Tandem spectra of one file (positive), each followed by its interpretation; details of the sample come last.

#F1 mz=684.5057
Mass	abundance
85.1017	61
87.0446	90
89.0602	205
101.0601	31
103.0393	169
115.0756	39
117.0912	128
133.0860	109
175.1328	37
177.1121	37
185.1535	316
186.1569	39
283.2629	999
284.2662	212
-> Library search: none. Tentative formulas, best first: C38H70NO9+, score 0.41. By mass alone: 117.0912 C6H13O2+, 103.0393 C4H7O3+, 89.0602 C4H9O2+, 87.0446 C4H7O2+, 85.1017 C6H13+. Retention time: 5.8 min.

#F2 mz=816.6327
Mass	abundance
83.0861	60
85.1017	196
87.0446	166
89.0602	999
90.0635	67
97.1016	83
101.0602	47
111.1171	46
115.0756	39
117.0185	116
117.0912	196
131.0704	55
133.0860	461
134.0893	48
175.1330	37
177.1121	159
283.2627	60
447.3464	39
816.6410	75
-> Ion formula probably C42H88NO13+. The selected precursor is its M+2 isotope peak. Retention time: 6.0 min.

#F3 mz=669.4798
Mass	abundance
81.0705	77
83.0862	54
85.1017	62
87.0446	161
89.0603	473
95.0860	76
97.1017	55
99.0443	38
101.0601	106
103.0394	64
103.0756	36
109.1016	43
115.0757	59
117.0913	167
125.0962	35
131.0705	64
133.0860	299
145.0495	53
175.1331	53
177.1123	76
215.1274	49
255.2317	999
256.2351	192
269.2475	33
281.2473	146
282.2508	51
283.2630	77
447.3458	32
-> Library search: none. Tentative formulas, best first: C34H69O12+, score 0.14. By mass alone: 131.0705 C6H11O3+, 117.0913 C6H13O2+, 103.0394 C4H7O3+, 101.0601 C5H9O2+, 95.0860 C7H11+, 89.0603 C4H9O2+, 87.0446 C4H7O2+, 81.0705 C6H9+. Retention time: 5.6 min.

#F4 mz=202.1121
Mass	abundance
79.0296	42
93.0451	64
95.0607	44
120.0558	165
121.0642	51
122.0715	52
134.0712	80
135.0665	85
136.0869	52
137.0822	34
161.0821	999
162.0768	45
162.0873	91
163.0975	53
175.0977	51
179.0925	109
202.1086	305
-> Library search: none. Formula: undetermined. Retention time: 7.5 min.

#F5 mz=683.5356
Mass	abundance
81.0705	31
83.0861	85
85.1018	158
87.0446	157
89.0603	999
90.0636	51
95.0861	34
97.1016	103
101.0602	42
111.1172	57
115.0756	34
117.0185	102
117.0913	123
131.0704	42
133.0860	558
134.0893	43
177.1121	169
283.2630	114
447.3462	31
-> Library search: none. Formula: undetermined. By mass alone: 117.0913 C6H13O2+, 111.1172 C8H15+, 97.1016 C7H13+, 89.0603 C4H9O2+, 87.0446 C4H7O2+, 85.1018 C6H13+, 83.0861 C6H11+. Retention time: 6.0 min.

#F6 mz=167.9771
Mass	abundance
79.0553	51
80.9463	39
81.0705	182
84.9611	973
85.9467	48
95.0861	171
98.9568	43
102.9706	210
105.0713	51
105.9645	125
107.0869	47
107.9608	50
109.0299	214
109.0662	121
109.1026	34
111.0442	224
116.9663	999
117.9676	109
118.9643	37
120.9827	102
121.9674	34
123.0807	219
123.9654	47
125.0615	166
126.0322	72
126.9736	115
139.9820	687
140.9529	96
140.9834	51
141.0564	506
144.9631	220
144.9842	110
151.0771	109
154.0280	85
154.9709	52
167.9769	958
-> Likely inorganic or metal-containing ion. Retention time: 8.6 min.

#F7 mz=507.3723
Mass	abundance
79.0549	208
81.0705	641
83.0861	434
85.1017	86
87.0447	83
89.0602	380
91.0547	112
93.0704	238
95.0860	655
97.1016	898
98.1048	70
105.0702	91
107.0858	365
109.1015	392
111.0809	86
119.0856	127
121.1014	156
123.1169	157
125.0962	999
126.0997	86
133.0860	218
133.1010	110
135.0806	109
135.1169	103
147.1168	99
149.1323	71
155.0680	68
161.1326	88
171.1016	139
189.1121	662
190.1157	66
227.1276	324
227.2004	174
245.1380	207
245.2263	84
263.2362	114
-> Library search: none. Tentative formulas, best first: C27H55O6S+, score 0.11. By mass alone: 109.1015 C8H13+, 107.0858 C8H11+, 97.1016 C7H13+, 95.0860 C7H11+, 93.0704 C7H9+, 89.0602 C4H9O2+, 83.0861 C6H11+, 81.0705 C6H9+. Retention time: 5.5 min.

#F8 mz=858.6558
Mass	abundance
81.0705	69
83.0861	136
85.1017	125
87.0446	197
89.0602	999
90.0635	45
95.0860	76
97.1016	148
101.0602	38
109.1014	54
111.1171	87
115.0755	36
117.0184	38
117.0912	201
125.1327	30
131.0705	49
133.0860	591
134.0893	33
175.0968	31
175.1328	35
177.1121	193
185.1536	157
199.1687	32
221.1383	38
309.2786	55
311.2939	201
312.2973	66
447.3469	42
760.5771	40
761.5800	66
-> Peaks explained: 311.2939 C20H39O2+, 185.1536 C11H21O2+, 177.1121 C8H17O4+, 117.0912 C6H13O2+, 89.0602 C4H9O2+, 87.0446 C4H7O2+. Likely formula C44H88O14 ([M+NH4]+, ion C44H92NO14+). Retention time: 6.0 min.
Possible structures for C44H88O14 [M+NH4]+ (probability): CCCCCCCCC=CCCCCCCCCOCCOCCOCCOCCOCCOCCOCCOCCOCCOCCOCCOCCOCCO (in silico) (0.14); not listed (0.86)

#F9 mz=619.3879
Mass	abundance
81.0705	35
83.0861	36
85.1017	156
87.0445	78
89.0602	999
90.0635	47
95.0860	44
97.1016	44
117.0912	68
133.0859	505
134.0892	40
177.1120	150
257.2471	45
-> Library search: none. Formula: undetermined. By mass alone: 117.0912 C6H13O2+, 89.0602 C4H9O2+, 87.0445 C4H7O2+, 85.1017 C6H13+. Retention time: 5.4 min.

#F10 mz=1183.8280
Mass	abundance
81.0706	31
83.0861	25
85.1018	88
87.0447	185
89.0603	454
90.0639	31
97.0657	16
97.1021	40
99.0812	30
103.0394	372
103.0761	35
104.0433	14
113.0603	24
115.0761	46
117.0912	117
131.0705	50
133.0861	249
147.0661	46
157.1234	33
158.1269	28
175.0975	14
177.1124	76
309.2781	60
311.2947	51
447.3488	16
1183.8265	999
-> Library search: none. Formula: undetermined. By mass alone: 157.1234 C9H17O2+, 115.0761 C6H11O2+, 103.0761 C5H11O2+, 103.0394 C4H7O3+, 97.1021 C7H13+, 89.0603 C4H9O2+, 87.0447 C4H7O2+, 85.1018 C6H13+. Retention time: 6.1 min.

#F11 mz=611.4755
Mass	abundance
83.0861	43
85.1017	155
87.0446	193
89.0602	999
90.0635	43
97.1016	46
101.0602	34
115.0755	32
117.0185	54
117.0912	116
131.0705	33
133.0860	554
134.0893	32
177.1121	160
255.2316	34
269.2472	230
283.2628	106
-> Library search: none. Formula: undetermined. By mass alone: 117.0912 C6H13O2+, 89.0602 C4H9O2+, 87.0446 C4H7O2+, 85.1017 C6H13+. Retention time: 5.8 min.

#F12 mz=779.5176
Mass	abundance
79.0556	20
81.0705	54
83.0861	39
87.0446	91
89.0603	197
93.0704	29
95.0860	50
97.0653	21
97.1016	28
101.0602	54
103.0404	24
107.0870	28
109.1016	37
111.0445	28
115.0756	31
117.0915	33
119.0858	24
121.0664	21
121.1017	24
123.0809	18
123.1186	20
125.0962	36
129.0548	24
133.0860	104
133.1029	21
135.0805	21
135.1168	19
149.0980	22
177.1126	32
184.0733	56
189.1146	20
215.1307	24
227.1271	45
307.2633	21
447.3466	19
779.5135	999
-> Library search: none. Formula: undetermined. By mass alone: 117.0915 C6H13O2+, 109.1016 C8H13+, 101.0602 C5H9O2+, 95.0860 C7H11+, 89.0603 C4H9O2+, 87.0446 C4H7O2+, 83.0861 C6H11+, 81.0705 C6H9+. Retention time: 5.3 min.

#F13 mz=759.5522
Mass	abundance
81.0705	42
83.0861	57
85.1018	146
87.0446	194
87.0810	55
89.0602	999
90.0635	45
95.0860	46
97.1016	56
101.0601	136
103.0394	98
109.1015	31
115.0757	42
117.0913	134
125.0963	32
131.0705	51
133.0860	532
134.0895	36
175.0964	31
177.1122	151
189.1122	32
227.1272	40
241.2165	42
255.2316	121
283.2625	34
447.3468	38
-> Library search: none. Tentative formulas, best first: C42H80O9P+, score 0.51. Top candidate: [M+H]+ of C42H79O9P. Under C42H80O9P+: main product ions: 117.0913 C6H13O2+, 101.0601 C5H9O2+, 87.0446 C4H7O2+, 85.1018 C6H13+. Retention time: 5.5 min.

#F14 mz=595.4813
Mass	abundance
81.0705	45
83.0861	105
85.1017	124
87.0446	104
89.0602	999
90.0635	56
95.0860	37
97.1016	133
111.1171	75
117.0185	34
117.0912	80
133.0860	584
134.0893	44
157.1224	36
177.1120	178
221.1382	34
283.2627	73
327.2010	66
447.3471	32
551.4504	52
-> Assigned ions: 97.1016 C7H13+, 85.1017 C6H13+. Ion formula probably C32H67O9+. Retention time: 6.0 min.

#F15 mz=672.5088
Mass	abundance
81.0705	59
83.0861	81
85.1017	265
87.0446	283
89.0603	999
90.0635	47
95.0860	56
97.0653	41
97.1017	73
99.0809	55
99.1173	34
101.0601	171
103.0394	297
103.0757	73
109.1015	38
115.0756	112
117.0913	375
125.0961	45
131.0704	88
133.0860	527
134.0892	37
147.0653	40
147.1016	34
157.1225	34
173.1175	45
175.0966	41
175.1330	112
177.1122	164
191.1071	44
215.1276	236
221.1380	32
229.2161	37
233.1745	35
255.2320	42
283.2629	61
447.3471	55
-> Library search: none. Formula: undetermined. By mass alone: 117.0913 C6H13O2+, 115.0756 C6H11O2+, 103.0394 C4H7O3+, 101.0601 C5H9O2+, 89.0603 C4H9O2+, 87.0446 C4H7O2+, 85.1017 C6H13+, 83.0861 C6H11+. Retention time: 5.6 min.

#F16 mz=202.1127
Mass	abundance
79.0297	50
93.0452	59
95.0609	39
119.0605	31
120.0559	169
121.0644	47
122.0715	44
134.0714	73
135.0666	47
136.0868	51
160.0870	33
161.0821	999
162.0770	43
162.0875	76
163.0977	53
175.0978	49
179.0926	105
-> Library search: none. Formula: undetermined. Retention time: 6.9 min.

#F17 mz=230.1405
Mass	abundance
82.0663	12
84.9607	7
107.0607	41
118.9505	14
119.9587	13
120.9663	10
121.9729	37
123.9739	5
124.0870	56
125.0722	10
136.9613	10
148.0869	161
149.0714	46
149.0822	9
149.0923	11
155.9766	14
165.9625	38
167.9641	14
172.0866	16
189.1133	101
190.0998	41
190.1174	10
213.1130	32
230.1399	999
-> Ion formula probably C12H16N5+. This scan alone may not settle the call. Retention time: 7.8 min.

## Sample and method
Source: Homo sapiens
MS platform: Q Exactive
Study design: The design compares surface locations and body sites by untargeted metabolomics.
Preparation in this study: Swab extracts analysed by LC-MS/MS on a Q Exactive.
Area: right
Material: skin swab
Project: MS Human habitat Group 3
